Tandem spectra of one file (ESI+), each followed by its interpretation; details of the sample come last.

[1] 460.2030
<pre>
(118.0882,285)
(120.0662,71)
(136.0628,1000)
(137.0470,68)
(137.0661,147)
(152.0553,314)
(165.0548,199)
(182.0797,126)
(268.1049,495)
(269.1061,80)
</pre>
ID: Ion formula probably C17H34NO13+. Another ion of the same compound would help confirm this. Some main peaks are unassigned, so the spectrum may be mixed. RT = 20 s

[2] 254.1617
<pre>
(98.0607,106) C5H8NO+ (loss of C6H12N4O)
(125.0719,173) C6H9N2O+ (loss of C5H11N3O)
(136.0626,126) C5H6N5+ (loss of C6H14O2)
(167.1188,235) C9H15N2O+ (loss of C2H5N3O)
(178.0770,45)
(195.1129,1000) C10H15N2O2+ (loss of CH5N3)
(196.1148,101)
(254.1592,64) precursor
</pre>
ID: [M+H]+ of C11H19N5O2; a weak lead is Verpacamide A, NC(N)=NCCCC1NC(=O)C2CCCN2C1=O or something close to it. Confidence 0.67. RT = 25 s.
Chance of each structure for C11H19N5O2 [M+H]+: Verpacamide A, NC(N)=NCCCC1NC(=O)C2CCCN2C1=O: 0.67 | other: 0.33

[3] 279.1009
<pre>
(84.0457,610) C4H6NO+ (loss of C6H13NO4S)
(102.0559,139) C4H8NO2+ from *CCC(N)C(=O)O
(104.0539,432) C4H10NS+ (loss of C6H9NO5)
(120.0807,158) C8H10N+ (loss of C2H9NO5S)
(130.0499,135) C5H8NO3+ from *C(=O)CCC(N)C(=O)O
(133.0323,1000) C5H9O2S+ from *C(CCSC)C(=O)O
(150.0589,312) C5H12NO2S+ from *NC(CCSC)C(=O)O
(150.0773,316) C5H12NO4+ (loss of C5H7NOS)
(168.0665,336) C8H10NO3+ (loss of C2H9NO2S)
(216.0677,91)
</pre>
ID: Likely gamma-Glutamylmethionine, CSCCC(NC(=O)CCC(N)C(=O)O)C(=O)O (C10H18N2O5S, [M+H]+). Class: Carboxylic acids and derivatives. Confidence 0.77. RT = 29 s.
Chance of each structure for C10H18N2O5S [M+H]+: gamma-Glutamylmethionine, CSCCC(NC(=O)CCC(N)C(=O)O)C(=O)O: 0.77 | other: 0.23

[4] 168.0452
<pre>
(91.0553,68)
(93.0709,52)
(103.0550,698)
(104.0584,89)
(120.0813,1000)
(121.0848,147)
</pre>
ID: Fragments with one fitting formula: 103.0550 C8H7+, 93.0709 C7H9+. RT = 30 s

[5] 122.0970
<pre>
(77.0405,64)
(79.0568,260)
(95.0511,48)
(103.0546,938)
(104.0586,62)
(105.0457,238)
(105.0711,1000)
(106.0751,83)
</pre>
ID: The ion is C8H12N+. May be an in-source fragment. Some main peaks are unassigned, so the spectrum may be mixed. RT = 43 s

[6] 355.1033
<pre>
(135.0433,170)
(145.0281,118) C9H5O2+
(163.0394,1000) C9H7O3+ (loss of C7H12O6)
(164.0437,78)
</pre>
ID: [M+H]+ of C16H18O9; best candidate, uncertain: Chlorogenic Acid, O=C(C=Cc1ccc(O)c(O)c1)OC1CC(O)(C(=O)O)CC(O)C1O. Another ion of the same compound would help confirm this. Confidence 0.66. RT = 128 s

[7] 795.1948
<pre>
(145.0509,61) C6H9O4+
(287.0554,125) C15H11O6+
(347.0952,667) C12H20NaO10+
(348.0993,103)
(363.0611,58)
(381.0719,65)
(633.1423,362) C27H30NaO16+ (loss of C6H10O5)
(634.1458,105)
(649.1078,62)
(795.1950,1000) precursor
</pre>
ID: [M+Na]+ of C33H40O21; a weak lead is O=c1c(OC2OC(CO)C(O)C(O)C2O)c(-c2ccc(O)cc2)oc2cc(OC3OC(CO)C(O)C(O)C3OC3OC(CO)C(O)C(O)C3O)cc(O)c12 or something close to it. Confidence 0.52. RT = 173 s.
Chance of each structure for C33H40O21 [M+Na]+: Kaempferol 3-sophoroside-7-glucoside, O=c1c(OC2OC(CO)C(O)C(O)C2OC2OC(CO)C(O)C(O)C2O)c(-c2ccc(O)cc2)oc2cc(OC3OC(CO)C(O)C(O)C3O)cc(O)c12: 0.07 | O=c1c(OC2OC(CO)C(O)C(O)C2O)c(-c2ccc(O)cc2)oc2cc(OC3OC(CO)C(O)C(O)C3OC3OC(CO)C(O)C(O)C3O)cc(O)c12: 0.05 | other: 0.88

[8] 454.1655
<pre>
(120.0813,1000) C8H10N+
(121.0834,112)
(130.0509,41) C5H8NO3+
(161.0841,48)
(186.0926,60) C12H12NO+
(235.1068,69)
(249.1245,64) C13H17N2O3+
(277.1170,109)
(284.0824,81)
</pre>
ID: Ion C20H28N3O7S+, likely [M+H]+ of C20H27N3O7S; structure open. Class: Carboxylic acids and derivatives. Confidence 0.82. RT = 176 s.
Chance of each structure for C20H27N3O7S [M+H]+: C=CC[S+]([O-])CC(NC(=O)C(Cc1ccccc1)NC(=O)CCC(N)C(=O)O)C(=O)O (in silico): 0.16 | other: 0.84

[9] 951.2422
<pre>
(127.0375,95)
(163.0388,1000) C9H7O3+
(164.0430,97)
(303.0506,557) C15H11O7+
(304.0531,78)
(307.0794,182)
(325.0923,497) C15H17O8+
(326.0937,98)
(465.1054,158) C21H21O12+
(466.1096,45)
</pre>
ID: [M+H]+ of C42H46O25; a weak lead is O=C(C=Cc1ccc(O)c(O)c1)OCC1OC(OC2C(Oc3c(-c4ccc(O)c(O)c4)oc4cc(OC5OC(CO)C(O)C(O)C5O)cc(O)c4c3=O)OC(CO)C(O)C2O)C(O)C(O)C1O or something close to it. Class: Flavonoids. Confidence 0.53. RT = 177 s.
Chance of each structure for C42H46O25 [M+H]+: O=C(C=Cc1ccc(O)c(O)c1)OCC1OC(OC2C(Oc3c(-c4ccc(O)c(O)c4)oc4cc(OC5OC(CO)C(O)C(O)C5O)cc(O)c4c3=O)OC(CO)C(O)C2O)C(O)C(O)C1O: 0.17 | Quercetin 3-(2-caffeoylsophoroside) 7-glucoside, O=C(C=Cc1ccc(O)c(O)c1)OC1C(OC2C(Oc3c(-c4ccc(O)c(O)c4)oc4cc(OC5OC(CO)C(O)C(O)C5O)cc(O)c4c3=O)OC(CO)C(O)C2O)OC(CO)C(O)C1O: 0.08 | O=C(C=Cc1ccc(O)c(O)c1)OCC1OC(Oc2c(-c3ccc(O)c(O)c3)oc3cc(OC4OC(CO)C(O)C(O)C4O)cc(O)c3c2=O)C(OC2OC(CO)C(O)C(O)C2O)C(O)C1O (in silico): 0.04 | other: 0.71

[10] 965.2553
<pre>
(193.0497,1000) C10H9O4+
(194.0533,101)
(287.0551,454) C15H11O6+
(288.0595,73)
(337.0923,194) C16H17O8+
(355.1024,521) C16H19O9+
(356.1065,84)
(449.1079,164) C21H21O11+
(450.1124,52)
</pre>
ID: [M+H]+ of C43H48O25; a weak lead is COc1cc(C=CC(=O)OC2C(OC3C(Oc4c(-c5ccc(O)cc5)oc5cc(OC6OC(CO)C(O)C(O)C6O)cc(O)c5c4=O)OC(CO)C(O)C3O)OC(CO)C(O)C2O)cc(O)c1O or something close to it. Class: Flavonoids. Confidence 0.53. RT = 184 s.
Chance of each structure for C43H48O25 [M+H]+: COc1cc(C=CC(=O)OC2C(OC3C(Oc4c(-c5ccc(O)cc5)oc5cc(OC6OC(CO)C(O)C(O)C6O)cc(O)c5c4=O)OC(CO)C(O)C3O)OC(CO)C(O)C2O)cc(O)c1O: 0.15 | other: 0.85

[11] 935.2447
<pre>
(127.0395,57) C6H7O3+
(163.0392,1000) C9H7O3+
(164.0422,95)
(287.0552,487) C15H11O6+
(288.0587,79)
(307.0820,204) C15H15O7+
(325.0921,514) C15H17O8+
(326.0949,81)
(449.1079,234) C21H21O11+
(450.1126,51)
</pre>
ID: [M+H]+ of C42H46O24; a weak lead is O=C(C=Cc1ccc(O)c(O)c1)OC1C(OC2C(Oc3c(-c4ccc(O)cc4)oc4cc(OC5OC(CO)C(O)C(O)C5O)cc(O)c4c3=O)OC(CO)C(O)C2O)OC(CO)C(O)C1O or something close to it. Confidence 0.53. RT = 187 s.
Chance of each structure for C42H46O24 [M+H]+: O=C(C=Cc1ccc(O)c(O)c1)OC1C(OC2C(Oc3c(-c4ccc(O)cc4)oc4cc(OC5OC(CO)C(O)C(O)C5O)cc(O)c4c3=O)OC(CO)C(O)C2O)OC(CO)C(O)C1O: 0.36 | O=C(C=Cc1ccc(O)c(O)c1)OC1C(O)C(CO)OC(OC2C(Oc3c(-c4ccc(O)cc4)oc4cc(OC5OC(CO)C(O)C(O)C5O)cc(O)c4c3=O)OC(CO)C(O)C2O)C1O: 0.06 | O=C(C=Cc1ccc(O)c(O)c1)OCC1OC(OC2C(Oc3c(-c4ccc(O)cc4)oc4cc(OC5OC(CO)C(O)C(O)C5O)cc(O)c4c3=O)OC(CO)C(O)C2O)C(O)C(O)C1O: 0.06 | O=C(C=Cc1ccc(O)c(O)c1)OCC1OC(Oc2c(-c3ccc(O)cc3)oc3cc(OC4OC(CO)C(O)C(O)C4O)cc(O)c3c2=O)C(OC2OC(CO)C(O)C(O)C2O)C(O)C1O: 0.06 | other: 0.46

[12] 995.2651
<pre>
(127.0404,67)
(163.0376,64)
(207.0664,1000) C11H11O4+
(208.0684,125)
(303.0505,461) C15H11O7+
(304.0538,76)
(351.1085,254) C17H19O8+
(369.1189,481) C17H21O9+
(370.1214,177)
(465.1043,243) C21H21O12+
</pre>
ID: [M+H]+ of C44H50O26; a weak lead is COc1cc(C=CC(=O)OCC2OC(OC3C(Oc4c(-c5ccc(O)c(O)c5)oc5cc(OC6OC(CO)C(O)C(O)C6O)cc(O)c5c4=O)OC(CO)C(O)C3O)C(O)C(O)C2O)cc(OC)c1O or something close to it. Class: Flavonoids. Confidence 0.53. RT = 191 s.
Chance of each structure for C44H50O26 [M+H]+: COc1cc(C=CC(=O)OC2C(OC3C(Oc4c(-c5ccc(O)c(O)c5)oc5cc(OC6OC(CO)C(O)C(O)C6O)cc(O)c5c4=O)OC(CO)C(O)C3O)OC(CO)C(O)C2O)cc(OC)c1O: 0.13 | COc1cc(C=CC(=O)OCC2OC(OC3C(Oc4c(-c5ccc(O)c(O)c5)oc5cc(OC6OC(CO)C(O)C(O)C6O)cc(O)c5c4=O)OC(CO)C(O)C3O)C(O)C(O)C2O)cc(OC)c1O: 0.07 | COc1cc(C=CC(=O)OC2C(OCC3OC(Oc4cc(O)c5c(=O)c(OC6OC(CO)C(O)C(O)C6O)c(-c6ccc(O)c(O)c6)oc5c4)C(O)C(O)C3O)OC(CO)C(O)C2O)cc(OC)c1O: 0.06 | COc1cc(C=CC(=O)OCC2OC(OC3C(Oc4c(-c5ccc(O)c(O)c5)oc5cc(O)cc(O)c5c4=O)OC(CO)C(O)C3O)C(OC3OC(CO)C(O)C(O)C3O)C(O)C2O)cc(OC)c1O (in silico): 0.03 | other: 0.71

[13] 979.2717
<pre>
(207.0653,1000) C11H11O4+
(208.0687,115)
(287.0556,460) C15H11O6+
(288.0586,73)
(351.1087,267) C17H19O8+
(352.1106,53)
(369.1183,596) C17H21O9+
(370.1224,104)
(449.1073,191)
(450.1124,47)
</pre>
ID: [M+H]+ of C44H50O25; a weak lead is COc1cc(C=CC(=O)OC2C(OC3C(Oc4c(-c5ccc(O)cc5)oc5cc(OC6OC(CO)C(O)C(O)C6O)cc(O)c5c4=O)OC(CO)C(O)C3O)OC(CO)C(O)C2O)cc(OC)c1O or something close to it. Class: Flavonoids. Confidence 0.53. RT = 197 s.
Chance of each structure for C44H50O25 [M+H]+: COc1cc(C=CC(=O)OC2C(OC3C(Oc4c(-c5ccc(O)cc5)oc5cc(OC6OC(CO)C(O)C(O)C6O)cc(O)c5c4=O)OC(CO)C(O)C3O)OC(CO)C(O)C2O)cc(OC)c1O: 0.11 | COc1cc(C=CC(=O)OC2C(Oc3c(-c4ccc(O)cc4)oc4cc(OC5OC(CO)C(O)C(O)C5OC5OC(CO)C(O)C(O)C5O)cc(O)c4c3=O)OC(CO)C(O)C2O)cc(OC)c1O: 0.10 | COc1cc(C=CC(=O)OCC2OC(OC3C(Oc4c(-c5ccc(O)cc5)oc5cc(OC6OC(CO)C(O)C(O)C6O)cc(O)c5c4=O)OC(CO)C(O)C3O)C(O)C(O)C2O)cc(OC)c1O: 0.04 | other: 0.75

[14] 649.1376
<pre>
(156.0778,59)
(203.0672,45)
(213.0989,51)
(270.1223,59)
(303.0518,80) C15H11O7+
(325.0322,113) C15H10NaO7+
(487.0857,766) C21H20NaO12+ (loss of C6H10O5)
(488.0874,216)
(546.2683,47)
(649.1392,1000) precursor
</pre>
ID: [M+Na]+ of C27H30O17; a weak lead is q-Gal-glu, O=c1c(OC2OC(CO)C(O)C(O)C2O)c(-c2ccc(O)c(O)c2)oc2cc(OC3OC(CO)C(O)C(O)C3O)cc(O)c12 or something close to it. Class: Flavonoids. Confidence 0.52. RT = 210 s

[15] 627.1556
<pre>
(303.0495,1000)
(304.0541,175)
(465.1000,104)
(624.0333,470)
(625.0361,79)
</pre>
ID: The ion is C27H31O17+. RT = 212 s

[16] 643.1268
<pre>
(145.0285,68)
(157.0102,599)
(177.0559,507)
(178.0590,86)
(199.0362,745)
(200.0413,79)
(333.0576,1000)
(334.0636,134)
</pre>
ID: The ion is C28H28NaO16+. RT = 224 s

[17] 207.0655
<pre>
(91.0558,817)
(118.0426,195) C8H6O+•
(119.0493,887) C8H7O+ (loss of C3H4O3)
(121.0292,260) C7H5O2+ (loss of C4H6O2)
(132.0204,442)
(135.0446,328) C8H7O2+ (loss of C3H4O2)
(136.0517,197) C8H8O2+•
(147.0445,1000) C9H7O2+ coumaroyl acylium
(149.0233,780) C8H5O3+ (loss of C3H6O)
(179.0707,229) C10H11O3+ (loss of CO)
</pre>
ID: Likely Sinapic acid, COc1cc(C=CC(=O)O)cc(OC)c1O (C11H12O5, [M+H-H2O]+). Class: Cinnamic acids and derivatives. Confidence 0.81. RT = 226 s.
Chance of each structure for C11H12O5 [M+H-H2O]+: Sinapic acid, COc1cc(C=CC(=O)O)cc(OC)c1O: 0.81 | other: 0.19

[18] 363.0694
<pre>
(119.0500,258) C8H7O+
(147.0442,588) C9H7O2+ coumaroyl acylium
(157.0100,216)
(157.0401,47)
(175.0391,1000) C10H7O3+ (loss of C5H9NaO6)
(176.0410,75)
(179.0695,107)
(207.0653,878) C11H11O4+ from *C(=O)C=Cc1cc(OC)c(O)c(OC)c1
(208.0676,147)
(229.0464,307)
</pre>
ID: Likely Sinapoyl malate, COc1cc(C=CC(=O)OC(CC(=O)O)C(=O)O)cc(OC)c1O (C15H16O9, [M+Na]+). Class: Cinnamic acids and derivatives. Confidence 0.73. RT = 227 s.
Chance of each structure for C15H16O9 [M+Na]+: Sinapoyl malate, COc1cc(C=CC(=O)OC(CC(=O)O)C(=O)O)cc(OC)c1O: 0.73 | COc1cc(C=CC(=O)OC(=O)C(O)CC(=O)O)cc(OC)c1O: 0.06 | other: 0.21

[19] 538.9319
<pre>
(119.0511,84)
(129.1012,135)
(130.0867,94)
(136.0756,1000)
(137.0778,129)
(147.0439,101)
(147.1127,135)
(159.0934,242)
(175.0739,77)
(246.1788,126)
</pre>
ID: Fragments with one fitting formula: 147.1127 C6H15N2O2+, 130.0867 C6H12NO2+. RT = 236 s

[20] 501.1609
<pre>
(145.0290,191) C9H5O2+
(146.0332,41)
(177.0551,1000) C10H9O3+
(178.0584,120)
</pre>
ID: Ion C22H29O13+, likely [M+H-H2O]+ of C22H30O14; structure open. Class: Cinnamic acids and derivatives. Confidence 0.88. RT = 254 s.
Chance of each structure for C22H30O14 [M+H-H2O]+: Sibiricose A5, COc1cc(C=CC(=O)OC2C(O)C(CO)OC2(CO)OC2OC(CO)C(O)C(O)C2O)ccc1O: 0.08 | Arillatose B, COc1cc(C=CC(=O)OCC2OC(OC3(CO)OC(CO)C(O)C3O)C(O)C(O)C2O)ccc1O: 0.06 | other: 0.86

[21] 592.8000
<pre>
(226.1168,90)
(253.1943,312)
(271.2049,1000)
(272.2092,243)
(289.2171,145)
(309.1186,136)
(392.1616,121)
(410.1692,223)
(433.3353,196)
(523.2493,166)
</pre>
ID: Not annotated. RT = 260 s

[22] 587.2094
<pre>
(177.0543,24) C10H9O3+
(249.1103,13) C12H18NaO4+
(393.1561,12) C20H25O8+ (loss of C8H11NaO4)
(411.1624,13) C18H28NaO9+ (loss of C10H8O3)
(462.1994,18)
(558.0189,25)
(587.2100,1000) precursor
</pre>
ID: Ion formula probably C28H36NaO12+. Confidence 0.72. RT = 269 s

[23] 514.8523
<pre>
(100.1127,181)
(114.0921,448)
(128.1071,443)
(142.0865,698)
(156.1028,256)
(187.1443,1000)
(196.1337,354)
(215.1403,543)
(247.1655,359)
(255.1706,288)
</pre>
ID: Fragments with one fitting formula: 156.1028 C8H14NO2+, 114.0921 C6H12NO+, 100.1127 C6H14N+. RT = 336 s

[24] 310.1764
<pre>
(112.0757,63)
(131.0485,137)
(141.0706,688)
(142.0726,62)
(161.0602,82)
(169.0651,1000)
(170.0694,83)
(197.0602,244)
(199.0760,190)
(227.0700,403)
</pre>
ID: Unknown. RT = 390 s

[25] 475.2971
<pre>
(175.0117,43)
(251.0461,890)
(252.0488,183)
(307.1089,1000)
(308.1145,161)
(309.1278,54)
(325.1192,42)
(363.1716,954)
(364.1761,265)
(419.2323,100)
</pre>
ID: Ion formula probably C28H44O4P+. The call may need more than this one scan. RT = 491 s

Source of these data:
Source given for the study: food fermentation metagenome
Mass spectrometer: maXis
Preparation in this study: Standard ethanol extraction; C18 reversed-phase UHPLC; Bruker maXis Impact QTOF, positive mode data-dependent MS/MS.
This injection: method: C18 UHPLC, positive mode, maXis Impact; beverage type: complex; extract: ethanol; material: broth from immune boost soup
Dataset: GFOP - Food - Beverage - plate28 beverage
